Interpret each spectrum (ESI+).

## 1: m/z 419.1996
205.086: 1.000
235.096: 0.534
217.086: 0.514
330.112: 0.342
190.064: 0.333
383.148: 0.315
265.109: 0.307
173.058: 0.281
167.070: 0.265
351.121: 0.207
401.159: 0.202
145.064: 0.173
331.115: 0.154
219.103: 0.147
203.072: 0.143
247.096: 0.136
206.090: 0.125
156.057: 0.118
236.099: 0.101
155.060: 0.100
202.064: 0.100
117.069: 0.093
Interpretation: Reads as metal adduct ion. tR 180 s.

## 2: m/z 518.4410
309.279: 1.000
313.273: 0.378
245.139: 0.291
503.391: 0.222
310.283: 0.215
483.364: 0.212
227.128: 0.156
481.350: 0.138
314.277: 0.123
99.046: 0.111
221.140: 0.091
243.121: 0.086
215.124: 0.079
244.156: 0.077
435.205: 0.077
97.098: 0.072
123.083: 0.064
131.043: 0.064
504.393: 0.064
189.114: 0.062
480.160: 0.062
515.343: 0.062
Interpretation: Best ion formula, uncertain: C29H60NO6+. A better scan would help confirm this. Some main peaks are unassigned, so the spectrum may be mixed. tR 467 s.

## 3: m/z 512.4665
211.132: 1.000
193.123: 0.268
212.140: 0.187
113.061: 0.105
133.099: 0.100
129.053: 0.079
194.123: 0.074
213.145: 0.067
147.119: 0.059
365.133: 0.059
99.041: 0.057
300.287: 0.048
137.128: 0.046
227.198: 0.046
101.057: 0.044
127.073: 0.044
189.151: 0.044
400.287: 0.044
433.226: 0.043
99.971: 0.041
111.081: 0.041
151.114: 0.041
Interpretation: Best ion formula, uncertain: C31H62NO4+. tR 537 s.
Fragment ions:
300.287 = C18H38NO2+
227.198 = C14H27O2+
211.132 = C12H19O3+
193.123 = C12H17O2+
133.099 = C10H13+
129.053 = C6H9O3+
127.073 = C7H11O2+
113.061 = C6H9O2+
111.081 = C7H11O+

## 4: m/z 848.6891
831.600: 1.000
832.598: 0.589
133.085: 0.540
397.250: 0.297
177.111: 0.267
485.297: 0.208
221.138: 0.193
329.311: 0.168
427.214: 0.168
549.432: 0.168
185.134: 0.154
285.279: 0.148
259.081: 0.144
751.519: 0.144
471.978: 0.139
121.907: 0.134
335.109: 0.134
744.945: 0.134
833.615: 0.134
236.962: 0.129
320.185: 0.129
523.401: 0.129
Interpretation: Best ion formula, uncertain: C46H94N3O10+. This ion alone may not settle the call. tR 430 s.
Fragment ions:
549.432 = C30H61O8+
329.311 = C19H41N2O2+
320.185 = C18H26NO4+
285.279 = C18H37O2+
259.081 = C11H15O7+

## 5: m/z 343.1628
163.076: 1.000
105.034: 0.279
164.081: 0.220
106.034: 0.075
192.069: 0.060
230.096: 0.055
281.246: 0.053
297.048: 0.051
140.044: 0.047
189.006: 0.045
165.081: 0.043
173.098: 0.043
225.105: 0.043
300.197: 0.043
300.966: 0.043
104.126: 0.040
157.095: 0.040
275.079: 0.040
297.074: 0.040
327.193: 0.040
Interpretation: Best ion formula, uncertain: C19H23N2O4+. A better scan would help confirm this. tR 101 s.
Fragment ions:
230.096 = C17H12N+
163.076 = C10H11O2+
157.095 = C7H13N2O2+
105.034 = C7H5O+

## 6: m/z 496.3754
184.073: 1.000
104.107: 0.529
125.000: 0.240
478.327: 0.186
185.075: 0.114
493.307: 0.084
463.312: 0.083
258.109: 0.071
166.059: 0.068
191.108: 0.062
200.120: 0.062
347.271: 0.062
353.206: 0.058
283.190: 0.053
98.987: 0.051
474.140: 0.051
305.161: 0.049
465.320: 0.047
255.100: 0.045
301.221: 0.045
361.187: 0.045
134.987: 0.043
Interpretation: C25H55NO6P+; most likely C25H54NO6P as [M+H]+. No structure assigned. Likely class: Glycerophospholipids. tR 351 s.
Fragment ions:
353.206 = C16H34O6P+
347.271 = C19H40O3P+
125.000 = C2H6O4P+
104.107 = C5H14NO+
Candidates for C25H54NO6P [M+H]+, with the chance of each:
1-O-hexadecyl-2-C-methyl-3-phosphatidylcholine, CCCCCCCCCCCCCCCCOCC(C)(O)COP(=O)([O-])OCC[N+](C)(C)C 0.14
1-O-Hexadecyl-2-O-methyl-rac-glycero-3-phosphocholine, CCCCCCCCCCCCCCCCOCC(COP(=O)([O-])OCC[N+](C)(C)C)OC 0.04
none of these 0.82

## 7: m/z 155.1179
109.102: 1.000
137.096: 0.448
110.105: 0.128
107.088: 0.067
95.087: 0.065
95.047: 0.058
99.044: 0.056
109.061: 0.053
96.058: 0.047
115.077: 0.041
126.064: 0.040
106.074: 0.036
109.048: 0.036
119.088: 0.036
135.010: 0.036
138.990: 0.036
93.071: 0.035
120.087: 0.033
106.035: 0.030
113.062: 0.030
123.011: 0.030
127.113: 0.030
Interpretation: C8H15N2O+; most likely C8H14N2O as [M+H]+. No structure assigned. tR 255 s.

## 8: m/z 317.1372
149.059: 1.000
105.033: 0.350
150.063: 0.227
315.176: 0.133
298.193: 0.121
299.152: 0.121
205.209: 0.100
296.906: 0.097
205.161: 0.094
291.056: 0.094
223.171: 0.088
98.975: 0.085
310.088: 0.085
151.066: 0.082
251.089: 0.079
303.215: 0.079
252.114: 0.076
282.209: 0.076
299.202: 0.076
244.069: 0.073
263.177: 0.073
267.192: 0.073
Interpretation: Best ion formula, uncertain: C18H21O5+. May be an in-source fragment. tR 213 s.
Fragment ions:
251.089 = C13H15O5+
149.059 = C9H9O2+
105.033 = C7H5O+

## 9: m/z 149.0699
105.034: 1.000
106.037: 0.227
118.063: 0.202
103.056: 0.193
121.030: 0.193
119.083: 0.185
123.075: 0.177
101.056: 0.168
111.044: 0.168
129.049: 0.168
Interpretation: Best ion formula, uncertain: C8H9N2O+. A better scan would help confirm this. tR 50 s.

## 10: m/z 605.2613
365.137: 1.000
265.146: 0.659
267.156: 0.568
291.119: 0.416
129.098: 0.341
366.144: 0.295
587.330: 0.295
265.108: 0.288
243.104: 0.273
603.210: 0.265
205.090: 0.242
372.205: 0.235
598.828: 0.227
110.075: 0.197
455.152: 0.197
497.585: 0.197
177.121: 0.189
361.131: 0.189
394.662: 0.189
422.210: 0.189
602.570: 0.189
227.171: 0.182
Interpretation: Best ion formula, uncertain: C29H42NaO12+. This ion alone may not settle the call. tR 158 s.
Fragment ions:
361.131 = C12H25O12+
265.108 = C14H17O5+
243.104 = C8H19O8+

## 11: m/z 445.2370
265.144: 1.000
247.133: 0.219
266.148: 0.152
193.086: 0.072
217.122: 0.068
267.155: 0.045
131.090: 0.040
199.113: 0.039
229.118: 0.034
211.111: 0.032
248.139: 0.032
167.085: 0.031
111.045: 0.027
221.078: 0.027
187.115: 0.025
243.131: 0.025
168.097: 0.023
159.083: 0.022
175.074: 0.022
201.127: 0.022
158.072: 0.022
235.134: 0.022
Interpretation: Best ion formula, uncertain: C22H37O9+. tR 146 s.
Fragment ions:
267.155 = C15H23O4+
265.144 = C15H21O4+
217.122 = C14H17O2+
193.086 = C11H13O3+

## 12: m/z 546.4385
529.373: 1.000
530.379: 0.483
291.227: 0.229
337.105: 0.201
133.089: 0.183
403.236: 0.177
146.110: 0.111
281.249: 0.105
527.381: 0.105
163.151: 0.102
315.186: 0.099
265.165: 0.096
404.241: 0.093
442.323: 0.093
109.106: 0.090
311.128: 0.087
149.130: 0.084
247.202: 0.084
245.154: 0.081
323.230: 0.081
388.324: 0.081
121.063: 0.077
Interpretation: Best ion formula, uncertain: C30H60NO7+. A better scan would help confirm this. Some main peaks are unassigned, so the spectrum may be mixed. tR 386 s.

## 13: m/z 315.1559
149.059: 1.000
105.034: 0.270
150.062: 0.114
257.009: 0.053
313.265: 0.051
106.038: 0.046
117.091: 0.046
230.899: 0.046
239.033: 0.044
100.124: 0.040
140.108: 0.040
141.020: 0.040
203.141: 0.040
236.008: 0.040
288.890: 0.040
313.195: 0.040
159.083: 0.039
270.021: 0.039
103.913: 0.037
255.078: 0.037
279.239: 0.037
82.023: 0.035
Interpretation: Best ion formula, uncertain: C17H24NaO4+. tR 82 s.
Fragment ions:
149.059 = C9H9O2+
117.091 = C6H13O2+
105.034 = C7H5O+
Candidates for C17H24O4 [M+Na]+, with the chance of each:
2-octanoyloxyethyl benzoate, CCCCCCCC(=O)OCCOC(=O)c1ccccc1 0.19
2-(2-ethylhexanoyloxy)ethyl benzoate, CCCCC(CC)C(=O)OCCOC(=O)c1ccccc1 0.05
none of these 0.76

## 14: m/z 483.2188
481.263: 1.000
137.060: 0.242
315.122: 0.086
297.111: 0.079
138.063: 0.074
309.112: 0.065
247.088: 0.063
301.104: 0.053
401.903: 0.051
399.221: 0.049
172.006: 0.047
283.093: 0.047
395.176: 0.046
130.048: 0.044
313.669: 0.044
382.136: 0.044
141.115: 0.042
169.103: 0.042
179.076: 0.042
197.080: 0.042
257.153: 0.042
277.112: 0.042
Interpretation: Best ion formula, uncertain: C20H36N4NaO6S+. This ion alone may not settle the call. Some main peaks are unassigned, so the spectrum may be mixed. tR 151 s.

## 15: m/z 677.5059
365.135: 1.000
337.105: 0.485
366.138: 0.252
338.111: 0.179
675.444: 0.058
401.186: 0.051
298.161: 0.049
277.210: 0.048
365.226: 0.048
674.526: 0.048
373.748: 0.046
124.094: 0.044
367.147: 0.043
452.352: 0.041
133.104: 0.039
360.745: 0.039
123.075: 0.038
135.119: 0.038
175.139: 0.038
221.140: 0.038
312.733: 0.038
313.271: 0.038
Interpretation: Best ion formula, uncertain: C37H70N2NaO7+. A better scan would help confirm this. tR 477 s.

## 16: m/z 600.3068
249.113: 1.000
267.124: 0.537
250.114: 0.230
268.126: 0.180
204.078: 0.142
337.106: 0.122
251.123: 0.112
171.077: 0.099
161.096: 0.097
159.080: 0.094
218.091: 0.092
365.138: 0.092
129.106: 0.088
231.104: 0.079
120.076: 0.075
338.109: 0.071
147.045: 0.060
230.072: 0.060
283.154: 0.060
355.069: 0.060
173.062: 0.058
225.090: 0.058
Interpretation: Best ion formula, uncertain: C29H46NO12+. A better scan would help confirm this. tR 159 s.
Fragment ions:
365.138 = C15H25O10+
338.109 = C12H20NO10+
283.154 = C15H23O5+
251.123 = C14H19O4+
249.113 = C14H17O4+
225.090 = C15H13O2+
161.096 = C11H13O+
159.080 = C11H11O+
147.045 = C9H7O2+

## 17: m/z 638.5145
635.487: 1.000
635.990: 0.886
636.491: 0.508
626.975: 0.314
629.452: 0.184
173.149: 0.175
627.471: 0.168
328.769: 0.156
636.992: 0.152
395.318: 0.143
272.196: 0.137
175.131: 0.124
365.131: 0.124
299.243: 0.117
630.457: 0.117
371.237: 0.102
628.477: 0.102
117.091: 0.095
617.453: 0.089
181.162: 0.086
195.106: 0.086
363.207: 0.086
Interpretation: Best ion formula, uncertain: C34H72NO9+. A better scan would help confirm this. Some main peaks are unassigned, so the spectrum may be mixed. tR 543 s.

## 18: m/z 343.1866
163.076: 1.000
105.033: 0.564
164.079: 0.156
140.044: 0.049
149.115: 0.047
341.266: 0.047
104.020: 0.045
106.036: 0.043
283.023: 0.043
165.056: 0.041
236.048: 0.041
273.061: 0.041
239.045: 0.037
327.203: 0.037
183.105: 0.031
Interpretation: Best ion formula, uncertain: C21H27O4+. A better scan would help confirm this. tR 80 s.
Fragment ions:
163.076 = C10H11O2+
149.115 = C7H17O3+
105.033 = C7H5O+

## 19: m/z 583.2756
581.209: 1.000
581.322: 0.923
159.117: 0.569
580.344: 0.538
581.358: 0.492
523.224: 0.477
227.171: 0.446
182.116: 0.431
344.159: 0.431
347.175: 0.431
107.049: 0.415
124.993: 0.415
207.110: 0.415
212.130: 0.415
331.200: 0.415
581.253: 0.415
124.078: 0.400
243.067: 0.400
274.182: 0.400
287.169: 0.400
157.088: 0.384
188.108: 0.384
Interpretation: Best ion formula, uncertain: C38H40NaO4+. This ion alone may not settle the call. tR 270 s.

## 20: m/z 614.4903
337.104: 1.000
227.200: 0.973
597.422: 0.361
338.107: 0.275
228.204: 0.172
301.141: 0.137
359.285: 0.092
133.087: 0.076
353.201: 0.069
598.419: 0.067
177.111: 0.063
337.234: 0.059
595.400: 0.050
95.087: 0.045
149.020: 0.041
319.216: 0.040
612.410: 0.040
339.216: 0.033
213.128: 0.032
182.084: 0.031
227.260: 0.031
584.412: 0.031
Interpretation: Best ion formula, uncertain: C31H68NO10+. tR 378 s.

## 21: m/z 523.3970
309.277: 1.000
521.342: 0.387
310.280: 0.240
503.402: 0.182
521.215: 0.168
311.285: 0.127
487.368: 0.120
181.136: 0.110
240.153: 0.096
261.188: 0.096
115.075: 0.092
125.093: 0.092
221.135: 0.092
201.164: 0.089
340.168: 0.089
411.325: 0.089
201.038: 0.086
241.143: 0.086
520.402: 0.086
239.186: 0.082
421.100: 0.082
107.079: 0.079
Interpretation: Best ion formula, uncertain: C29H56NaO6+. This ion alone may not settle the call. tR 466 s.

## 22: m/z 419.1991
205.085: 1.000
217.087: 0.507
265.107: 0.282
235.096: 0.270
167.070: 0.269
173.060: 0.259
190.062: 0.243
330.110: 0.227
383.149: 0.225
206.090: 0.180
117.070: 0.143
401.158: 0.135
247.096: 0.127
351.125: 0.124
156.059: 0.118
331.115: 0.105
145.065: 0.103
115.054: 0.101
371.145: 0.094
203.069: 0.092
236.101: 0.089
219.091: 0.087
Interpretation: Reads as metal adduct ion. tR 214 s.

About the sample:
Sample origin: Homo sapiens
MS platform: maXis
Study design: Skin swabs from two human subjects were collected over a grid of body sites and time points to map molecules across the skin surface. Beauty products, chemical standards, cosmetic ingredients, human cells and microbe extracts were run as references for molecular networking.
Material: skin swab
Title: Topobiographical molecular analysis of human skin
